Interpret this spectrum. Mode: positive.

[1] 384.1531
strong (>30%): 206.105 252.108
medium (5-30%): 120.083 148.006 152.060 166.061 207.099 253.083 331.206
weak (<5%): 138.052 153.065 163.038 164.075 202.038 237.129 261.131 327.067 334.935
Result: Tentative formulas, best first: C18H21F3N3O3+ (88% of fragment height). Retention time: 131 s.

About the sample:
Source given for the study: animalia
Instrument: maXis
Preparation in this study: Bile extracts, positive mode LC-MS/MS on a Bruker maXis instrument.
Material: bile
Method: positive mode LC-MS/MS, maXis
Title: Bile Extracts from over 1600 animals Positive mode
